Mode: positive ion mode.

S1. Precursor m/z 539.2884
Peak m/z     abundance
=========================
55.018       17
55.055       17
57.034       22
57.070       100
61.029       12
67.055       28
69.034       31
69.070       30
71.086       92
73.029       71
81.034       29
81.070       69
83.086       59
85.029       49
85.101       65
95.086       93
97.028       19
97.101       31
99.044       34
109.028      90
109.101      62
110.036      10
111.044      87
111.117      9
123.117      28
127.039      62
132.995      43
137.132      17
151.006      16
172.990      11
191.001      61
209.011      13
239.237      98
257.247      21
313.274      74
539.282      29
Ion formula probably C25H47O10S+. Another ion of the same compound would help confirm this. Confidence 0.81. Retention 6.0 min.
Peak formulas, by exact mass: 313.274 C19H37O3+ | 257.247 C16H33O2+ | 239.237 C16H31O+ | 209.011 C6H9O6S+ | 191.001 C6H7O5S+ | 172.990 C6H5O4S+ | 151.006 C4H7O4S+ | 137.132 C10H17+ | 132.995 C4H5O3S+ | 127.039 C6H7O3+ | 111.117 C8H15+ | 111.044 C6H7O2+ | 110.036 C6H6O2+• | 109.101 C8H13+ | 109.028 C6H5O2+ | 99.044 C5H7O2+ | 97.101 C7H13+ | 97.028 C5H5O2+ | 95.086 C7H11+ | 85.101 C6H13+ | 85.029 C4H5O2+ | 83.086 C6H11+ | 81.070 C6H9+ | 81.034 C5H5O+ | 73.029 C3H5O2+ | 71.086 C5H11+ | 69.070 C5H9+ | 69.034 C4H5O+ | 67.055 C5H7+ | 61.029 C2H5O2+ | 57.070 C4H9+ | 57.034 C3H5O+ | 55.055 C4H7+ | 55.018 C3H3O+

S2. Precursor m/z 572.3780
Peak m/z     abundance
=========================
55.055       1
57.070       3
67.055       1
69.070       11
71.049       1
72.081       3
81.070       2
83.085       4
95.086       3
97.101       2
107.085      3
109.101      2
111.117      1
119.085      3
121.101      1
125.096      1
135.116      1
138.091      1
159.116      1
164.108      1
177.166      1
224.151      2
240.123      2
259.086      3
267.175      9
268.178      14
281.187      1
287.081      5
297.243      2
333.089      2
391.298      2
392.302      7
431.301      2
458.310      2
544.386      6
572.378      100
Fragments with one fitting formula: 138.091 C8H12NO+, 125.096 C8H13O+, 119.085 C9H11+, 111.117 C8H15+, 109.101 C8H13+, 107.085 C8H11+, 97.101 C7H13+, 95.086 C7H11+, 83.085 C6H11+, 81.070 C6H9+, 72.081 C4H10N+, 71.049 C4H7O+, 69.070 C5H9+, 67.055 C5H7+, 57.070 C4H9+, 55.055 C4H7+. Retention 6.0 min.

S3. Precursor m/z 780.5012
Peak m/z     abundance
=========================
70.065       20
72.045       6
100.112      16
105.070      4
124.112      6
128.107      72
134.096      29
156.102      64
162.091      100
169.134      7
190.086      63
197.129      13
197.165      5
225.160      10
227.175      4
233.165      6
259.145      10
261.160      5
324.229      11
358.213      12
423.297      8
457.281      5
Ion formula probably C42H66N7O7+. Confidence 0.55. Retention 6.1 min.
Peak formulas, by exact mass: 457.281 C25H37N4O4+ | 423.297 C22H39N4O4+ | 358.213 C20H28N3O3+ | 324.229 C17H30N3O3+ | 261.160 C15H21N2O2+ | 259.145 C15H19N2O2+ | 233.165 C14H21N2O+ | 227.175 C12H23N2O2+ | 225.160 C12H21N2O2+ | 197.165 C11H21N2O+ | 197.129 C10H17N2O2+ | 190.086 C11H12NO2+ | 169.134 C9H17N2O+ | 162.091 C10H12NO+ | 156.102 C8H14NO2+ | 134.096 C9H12N+ | 128.107 C7H14NO+ | 124.112 C8H14N+ | 105.070 C8H9+ | 100.112 C6H14N+ | 72.045 C3H6NO+ | 70.065 C4H8N+
Chance of each structure for C42H62N6O7 [M+NH4]+: CC(C)CC1C(=O)NC(CCCCNC(=O)OC(C)(C)C)C(=O)NC(Cc2ccccc2)C(=O)N(C)C(Cc2ccccc2)C(=O)NC(C(C)C)C(=O)N1C, p=0.10 | other, p=0.90

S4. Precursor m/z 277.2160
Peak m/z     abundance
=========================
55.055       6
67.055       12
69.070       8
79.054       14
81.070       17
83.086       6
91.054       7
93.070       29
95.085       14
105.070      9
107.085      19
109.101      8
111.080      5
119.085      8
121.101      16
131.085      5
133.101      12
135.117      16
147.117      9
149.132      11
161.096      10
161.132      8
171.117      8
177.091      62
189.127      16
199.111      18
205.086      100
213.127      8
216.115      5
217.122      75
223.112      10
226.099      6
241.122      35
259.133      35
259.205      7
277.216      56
The ion is C18H29O2+. Retention 5.6 min.

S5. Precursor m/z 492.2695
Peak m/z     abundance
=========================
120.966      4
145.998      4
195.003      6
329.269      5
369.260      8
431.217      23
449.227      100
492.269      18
A weak lead: LPE 16:0;O, C21H44NO8P, [M+Na]+. Confidence 0.82. Retention 5.7 min.
Peak formulas, by exact mass: 492.269 precursor | 449.227 C19H39NaO8P+ (loss of C2H5N) | 431.217 C19H37NaO7P+ (loss of C2H7NO) | 369.260 C19H38NaO5+ | 329.269 C19H37O4+ | 195.003 C3H9NaO6P+ | 145.998 C2H6NNaO3P+

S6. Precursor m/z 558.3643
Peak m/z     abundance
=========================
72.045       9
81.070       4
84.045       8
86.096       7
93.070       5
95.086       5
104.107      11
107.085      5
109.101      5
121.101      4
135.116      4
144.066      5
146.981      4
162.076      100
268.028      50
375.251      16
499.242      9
Ion formula probably C30H48N5O5+. Confidence 0.52. Retention 5.3 min.
Peak formulas, by exact mass: 375.251 C21H33N3O3+• | 162.076 C6H12NO4+ | 144.066 C6H10NO3+ | 109.101 C8H13+ | 107.085 C8H11+ | 104.107 C5H14NO+ | 95.086 C7H11+ | 93.070 C7H9+ | 86.096 C5H12N+ | 84.045 C4H6NO+ | 81.070 C6H9+ | 72.045 C3H6NO+

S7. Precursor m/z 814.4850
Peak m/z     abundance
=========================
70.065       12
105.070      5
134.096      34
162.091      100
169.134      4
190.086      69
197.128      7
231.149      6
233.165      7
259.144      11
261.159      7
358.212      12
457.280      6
Fragments with one fitting formula: 134.096 C9H12N+, 70.065 C4H8N+. Retention 6.3 min.

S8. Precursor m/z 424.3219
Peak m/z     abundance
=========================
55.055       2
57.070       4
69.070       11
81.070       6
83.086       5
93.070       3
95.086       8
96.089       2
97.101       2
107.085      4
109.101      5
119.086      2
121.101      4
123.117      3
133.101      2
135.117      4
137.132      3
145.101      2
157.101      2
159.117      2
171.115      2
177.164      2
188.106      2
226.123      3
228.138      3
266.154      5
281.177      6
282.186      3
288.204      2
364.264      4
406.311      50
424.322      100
Likely formula C28H41NO2 ([M+H]+, ion C28H42NO2+). Confidence 0.74. Retention 5.8 min.
Peak formulas, by exact mass: 424.322 precursor | 406.311 C28H40NO+ (loss of H2O) | 364.264 C25H34NO+ (loss of C3H8O) | 282.186 C19H24NO+ | 281.177 C19H23NO+• | 266.154 C18H20NO+ | 228.138 C15H18NO+ | 226.123 C15H16NO+ | 177.164 C13H21+ | 157.101 C12H13+ | 137.132 C10H17+ | 119.086 C9H11+ | 109.101 C8H13+ | 107.085 C8H11+ | 97.101 C7H13+ | 95.086 C7H11+ | 93.070 C7H9+ | 83.086 C6H11+ | 81.070 C6H9+ | 69.070 C5H9+ | 57.070 C4H9+ | 55.055 C4H7+

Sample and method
Source given for the study: environmental samples
MS platform: Q Exactive
Method: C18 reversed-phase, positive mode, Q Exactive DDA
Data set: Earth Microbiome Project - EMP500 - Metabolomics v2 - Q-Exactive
